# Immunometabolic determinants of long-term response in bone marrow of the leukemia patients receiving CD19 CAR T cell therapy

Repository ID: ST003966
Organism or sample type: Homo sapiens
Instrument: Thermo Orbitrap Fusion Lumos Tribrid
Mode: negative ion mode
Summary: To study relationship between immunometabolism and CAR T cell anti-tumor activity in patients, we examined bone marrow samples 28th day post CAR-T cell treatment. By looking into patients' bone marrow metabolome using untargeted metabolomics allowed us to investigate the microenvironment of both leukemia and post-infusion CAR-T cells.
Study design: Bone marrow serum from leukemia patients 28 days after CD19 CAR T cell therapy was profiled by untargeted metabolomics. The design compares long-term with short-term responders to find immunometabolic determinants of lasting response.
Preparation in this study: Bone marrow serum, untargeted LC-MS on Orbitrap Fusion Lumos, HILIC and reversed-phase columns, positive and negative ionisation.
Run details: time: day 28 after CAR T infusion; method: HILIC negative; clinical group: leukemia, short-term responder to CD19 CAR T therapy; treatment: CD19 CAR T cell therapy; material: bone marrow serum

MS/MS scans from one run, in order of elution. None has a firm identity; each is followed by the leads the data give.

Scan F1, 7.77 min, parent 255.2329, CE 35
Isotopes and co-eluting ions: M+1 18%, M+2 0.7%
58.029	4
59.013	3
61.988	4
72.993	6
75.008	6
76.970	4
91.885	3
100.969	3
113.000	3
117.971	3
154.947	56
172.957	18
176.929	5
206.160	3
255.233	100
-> C16H31O2-; most likely C16H32O2 as [M-H]-. No structure assigned.

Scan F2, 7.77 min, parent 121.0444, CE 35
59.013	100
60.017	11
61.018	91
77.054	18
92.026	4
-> No annotation. The spectrum may be mixed.

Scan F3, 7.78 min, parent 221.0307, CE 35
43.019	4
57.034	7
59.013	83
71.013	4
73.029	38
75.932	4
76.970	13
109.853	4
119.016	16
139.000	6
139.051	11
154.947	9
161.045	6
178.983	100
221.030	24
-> Ion formula probably C7H9O8-. Another ion of the same compound would help confirm this. Estimated probability 0.51.
Peak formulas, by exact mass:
  43.019 = C2H3O-
  57.034 = C3H5O-
  59.013 = C2H3O2-
  71.013 = C3H3O2-
  73.029 = C3H5O2-
  178.983 = C4H3O8- (loss of C3H6)
  221.030 = C7H9O8- (precursor)

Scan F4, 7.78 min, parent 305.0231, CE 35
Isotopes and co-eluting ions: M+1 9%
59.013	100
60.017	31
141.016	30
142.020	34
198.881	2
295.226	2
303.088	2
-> Reads as salt cluster ion (C8H12O8Na3-). Estimated probability 0.96.

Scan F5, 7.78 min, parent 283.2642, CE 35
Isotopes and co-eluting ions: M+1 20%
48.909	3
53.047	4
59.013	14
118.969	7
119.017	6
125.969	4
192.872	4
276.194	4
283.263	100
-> C18H35O2-; most likely C18H36O2 as [M-H]-. No structure assigned.

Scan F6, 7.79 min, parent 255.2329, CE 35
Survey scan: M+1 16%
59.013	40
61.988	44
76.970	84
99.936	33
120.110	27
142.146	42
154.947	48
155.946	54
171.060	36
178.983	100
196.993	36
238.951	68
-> The ion is C16H31O2-. This scan alone may not settle the call. Much of the strong signal is not assigned to this ion.

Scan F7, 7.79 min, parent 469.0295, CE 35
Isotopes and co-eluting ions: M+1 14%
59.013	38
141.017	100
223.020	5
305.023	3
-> Reads as salt cluster ion (C12H18O12Na5-). Estimated probability 0.92.

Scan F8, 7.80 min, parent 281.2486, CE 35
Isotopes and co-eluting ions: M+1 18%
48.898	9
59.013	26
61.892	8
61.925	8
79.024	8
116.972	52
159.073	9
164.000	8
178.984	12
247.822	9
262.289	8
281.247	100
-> Ion formula probably C18H33O2-. This scan alone may not settle the call.

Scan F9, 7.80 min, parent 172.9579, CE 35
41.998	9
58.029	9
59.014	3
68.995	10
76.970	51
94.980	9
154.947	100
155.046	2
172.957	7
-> Reads as inorganic or metal-containing ion. Estimated probability 0.80.

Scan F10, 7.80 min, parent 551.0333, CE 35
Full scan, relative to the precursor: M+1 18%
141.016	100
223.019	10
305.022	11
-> Reads as salt cluster ion (C14H21O14Na6-). Estimated probability 0.94.

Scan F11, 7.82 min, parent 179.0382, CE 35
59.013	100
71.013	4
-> C6H11O4S-; most likely C6H12O4S as [M-H]-. No structure assigned. Estimated probability 0.88. The spectrum may be mixed.
Peak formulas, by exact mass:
  59.013 = C2H3O2-
  71.013 = C3H3O2-

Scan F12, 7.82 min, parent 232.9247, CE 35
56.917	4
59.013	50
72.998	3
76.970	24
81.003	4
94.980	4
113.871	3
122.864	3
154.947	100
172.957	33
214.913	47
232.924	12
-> Reads as inorganic or metal-containing ion. Estimated probability 0.80.

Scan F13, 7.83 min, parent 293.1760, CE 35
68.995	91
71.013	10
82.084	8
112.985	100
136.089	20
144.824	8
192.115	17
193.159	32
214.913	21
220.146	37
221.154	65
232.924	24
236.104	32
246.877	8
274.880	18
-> C17H25O4-; most likely C17H26O4 as [M-H]-. No structure assigned. Much of the strong signal is not assigned to this ion. The spectrum may be mixed.

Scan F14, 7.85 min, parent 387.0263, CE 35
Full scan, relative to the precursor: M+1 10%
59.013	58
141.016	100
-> Reads as salt cluster ion (C10H15O10Na4-). Estimated probability 0.86.

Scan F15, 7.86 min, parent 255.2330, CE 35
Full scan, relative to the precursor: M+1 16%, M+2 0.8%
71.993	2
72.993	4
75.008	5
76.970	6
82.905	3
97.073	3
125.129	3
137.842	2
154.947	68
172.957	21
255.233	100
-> C16H31O2-; most likely C16H32O2 as [M-H]-. No structure assigned.

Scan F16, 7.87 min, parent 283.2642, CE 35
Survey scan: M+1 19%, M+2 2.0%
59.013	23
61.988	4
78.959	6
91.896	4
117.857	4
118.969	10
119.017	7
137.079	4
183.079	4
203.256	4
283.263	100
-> The ion is C18H35O2-.

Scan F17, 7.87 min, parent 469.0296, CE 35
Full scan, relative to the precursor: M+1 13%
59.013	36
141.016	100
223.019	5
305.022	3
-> Reads as salt cluster ion (C12H18O12Na5-). Estimated probability 0.92.

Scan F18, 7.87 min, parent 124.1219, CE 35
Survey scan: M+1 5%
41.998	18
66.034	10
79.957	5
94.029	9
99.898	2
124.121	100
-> No annotation.

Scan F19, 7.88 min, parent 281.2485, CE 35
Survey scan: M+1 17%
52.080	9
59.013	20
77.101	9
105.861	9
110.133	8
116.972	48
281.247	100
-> Ion formula probably C18H33O2-. This scan alone may not settle the call.
